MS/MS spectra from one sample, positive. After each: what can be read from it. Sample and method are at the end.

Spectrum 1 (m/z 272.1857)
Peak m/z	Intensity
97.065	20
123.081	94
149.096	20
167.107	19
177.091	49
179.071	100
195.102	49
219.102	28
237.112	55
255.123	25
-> Ion C14H26NO4+, likely [M+NH4]+ of C14H22O4; structure open. This scan alone may not settle the call. Estimated probability 0.79. Elutes at 156 s.
Fragment ions: 97.065 = C6H9O+; 149.096 = C10H13O+; 167.107 = C10H15O2+; 177.091 = C11H13O2+ (loss of C3H13NO2); 195.102 = C11H15O3+ (loss of C3H11NO)

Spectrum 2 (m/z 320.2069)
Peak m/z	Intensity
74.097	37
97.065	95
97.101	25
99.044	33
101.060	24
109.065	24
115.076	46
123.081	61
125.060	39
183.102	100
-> Ion formula probably C15H30NO6+. This scan alone may not settle the call. Estimated probability 0.89. Elutes at 157 s.
Fragment ions: 97.065 = C6H9O+; 97.101 = C7H13+; 99.044 = C5H7O2+; 101.060 = C5H9O2+; 109.065 = C7H9O+; 115.076 = C6H11O2+; 125.060 = C7H9O2+

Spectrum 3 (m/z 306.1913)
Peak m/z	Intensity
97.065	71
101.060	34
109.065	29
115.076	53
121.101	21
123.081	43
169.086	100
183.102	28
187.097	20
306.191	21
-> Ion formula probably C14H28NO6+. Another ion of the same compound would help confirm this. Estimated probability 0.75. Elutes at 158 s.
Fragment ions: 97.065 = C6H9O+; 101.060 = C5H9O2+; 109.065 = C7H9O+; 115.076 = C6H11O2+; 187.097 = C9H15O4+; 306.191 = precursor

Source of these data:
Organism or sample type: Mus musculus
Mass spectrometer: Q Exactive
Treatment: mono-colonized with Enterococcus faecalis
Material: feces
Title: Mono-Colonized GF Reporter Mice
